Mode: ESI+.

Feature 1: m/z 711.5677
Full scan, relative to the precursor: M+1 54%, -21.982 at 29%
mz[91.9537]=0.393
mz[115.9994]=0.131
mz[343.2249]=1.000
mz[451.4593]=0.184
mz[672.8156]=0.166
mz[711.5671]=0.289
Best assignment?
Likely the lipid CE 20:4;O (C47H76O3, [M+Na]+). This scan alone may not settle the call. tR 19.1 min. Collision energy 27.5.
Peaks:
343.2249 C20H32NaO3+
711.5671 precursor

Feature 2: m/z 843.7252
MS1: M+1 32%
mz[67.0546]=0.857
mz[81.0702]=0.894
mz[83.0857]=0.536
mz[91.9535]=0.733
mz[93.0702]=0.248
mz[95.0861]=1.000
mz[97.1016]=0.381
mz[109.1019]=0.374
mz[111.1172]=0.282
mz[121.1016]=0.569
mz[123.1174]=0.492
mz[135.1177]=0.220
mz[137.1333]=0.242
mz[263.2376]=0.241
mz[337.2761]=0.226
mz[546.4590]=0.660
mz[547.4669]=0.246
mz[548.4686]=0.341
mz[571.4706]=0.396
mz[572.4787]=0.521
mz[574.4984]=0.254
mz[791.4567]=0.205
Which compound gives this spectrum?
Ion formula C53H96NO6+; adduct and structure open. Likely class: Glycerolipids. The selected precursor is its M+1 isotope peak. tR 19.1 min. Collision energy 27.5.

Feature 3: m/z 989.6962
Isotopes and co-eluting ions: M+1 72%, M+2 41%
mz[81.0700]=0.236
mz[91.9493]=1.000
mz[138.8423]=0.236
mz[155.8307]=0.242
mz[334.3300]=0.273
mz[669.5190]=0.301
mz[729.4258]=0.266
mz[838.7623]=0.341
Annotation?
Tentative composition C63H98KO6+. Another ion of the same compound would help confirm this. Much of the strong signal is not assigned to this ion. tR 19.1 min. Collision energy 27.5.

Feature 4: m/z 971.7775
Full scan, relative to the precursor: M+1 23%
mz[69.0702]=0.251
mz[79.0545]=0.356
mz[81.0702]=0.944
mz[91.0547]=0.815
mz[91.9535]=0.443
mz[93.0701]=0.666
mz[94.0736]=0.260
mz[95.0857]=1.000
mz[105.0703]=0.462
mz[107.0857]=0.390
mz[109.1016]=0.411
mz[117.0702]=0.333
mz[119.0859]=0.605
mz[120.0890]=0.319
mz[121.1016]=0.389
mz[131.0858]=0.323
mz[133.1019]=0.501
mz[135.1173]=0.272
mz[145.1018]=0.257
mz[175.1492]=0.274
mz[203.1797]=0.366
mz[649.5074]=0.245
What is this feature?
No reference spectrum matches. Formula: undetermined. Low-mass fragments fit 145.1018 C11H13+, 135.1173 C10H15+, 133.1019 C10H13+, 131.0858 C10H11+, 121.1016 C9H13+, 119.0859 C9H11+, 117.0702 C9H9+, 109.1016 C8H13+, 107.0857 C8H11+, 105.0703 C8H9+, 95.0857 C7H11+, 93.0701 C7H9+, 91.0547 C7H7+, 81.0702 C6H9+, 79.0545 C6H7+, 69.0702 C5H9+. tR 19.1 min. Collision energy 27.5.

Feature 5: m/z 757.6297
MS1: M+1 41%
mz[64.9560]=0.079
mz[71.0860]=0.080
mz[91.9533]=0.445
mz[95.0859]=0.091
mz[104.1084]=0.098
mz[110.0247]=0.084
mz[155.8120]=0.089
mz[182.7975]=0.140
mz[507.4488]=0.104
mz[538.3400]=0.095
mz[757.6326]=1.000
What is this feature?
Tentative composition C46H86NaO6+. This scan alone may not settle the call. tR 19.1 min. Collision energy 27.5.

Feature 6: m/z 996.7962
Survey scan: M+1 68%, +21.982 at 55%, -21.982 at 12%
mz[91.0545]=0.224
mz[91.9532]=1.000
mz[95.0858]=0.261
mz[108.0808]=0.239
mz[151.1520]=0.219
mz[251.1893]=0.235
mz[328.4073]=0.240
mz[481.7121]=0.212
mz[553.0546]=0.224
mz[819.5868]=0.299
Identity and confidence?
Tentative composition C65H104NO6+. The selected precursor is its M+2 isotope peak. tR 19.1 min. Collision energy 27.5.

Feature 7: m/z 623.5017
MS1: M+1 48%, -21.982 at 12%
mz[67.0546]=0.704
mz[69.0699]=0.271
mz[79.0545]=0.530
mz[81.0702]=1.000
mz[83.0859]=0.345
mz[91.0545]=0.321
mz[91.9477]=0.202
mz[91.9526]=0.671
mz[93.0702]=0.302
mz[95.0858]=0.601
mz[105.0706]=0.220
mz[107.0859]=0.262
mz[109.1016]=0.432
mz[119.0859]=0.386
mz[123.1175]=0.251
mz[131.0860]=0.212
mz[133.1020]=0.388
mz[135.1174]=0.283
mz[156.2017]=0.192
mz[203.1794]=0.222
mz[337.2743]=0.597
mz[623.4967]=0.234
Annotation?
Tentative composition C41H67O4+. tR 19.1 min. Collision energy 27.5.
Peaks:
67.0546 C5H7+
69.0699 C5H9+
79.0545 C6H7+
81.0702 C6H9+
83.0859 C6H11+
91.0545 C7H7+
93.0702 C7H9+
95.0858 C7H11+
105.0706 C8H9+
107.0859 C8H11+
109.1016 C8H13+
119.0859 C9H11+
123.1175 C9H15+
131.0860 C10H11+
133.1020 C10H13+
135.1174 C10H15+
203.1794 C15H23+
337.2743 C21H37O3+

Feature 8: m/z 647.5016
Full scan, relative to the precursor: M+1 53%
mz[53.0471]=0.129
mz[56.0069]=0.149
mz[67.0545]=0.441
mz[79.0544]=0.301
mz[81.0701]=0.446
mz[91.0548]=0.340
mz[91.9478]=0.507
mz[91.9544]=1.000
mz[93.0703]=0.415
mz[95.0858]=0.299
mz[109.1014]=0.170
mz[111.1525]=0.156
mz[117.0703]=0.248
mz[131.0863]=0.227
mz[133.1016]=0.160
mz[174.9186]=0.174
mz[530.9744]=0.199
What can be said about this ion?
Tentative composition C43H67O4+. This scan alone may not settle the call. tR 19.1 min. Collision energy 27.5.
Peaks:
67.0545 C5H7+
79.0544 C6H7+
81.0701 C6H9+
91.0548 C7H7+
93.0703 C7H9+
95.0858 C7H11+
109.1014 C8H13+
117.0703 C9H9+
131.0863 C10H11+
133.1016 C10H13+

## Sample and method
Mass spectrometer: Thermo Q Exactive Orbitrap
Run type: pooled QC
This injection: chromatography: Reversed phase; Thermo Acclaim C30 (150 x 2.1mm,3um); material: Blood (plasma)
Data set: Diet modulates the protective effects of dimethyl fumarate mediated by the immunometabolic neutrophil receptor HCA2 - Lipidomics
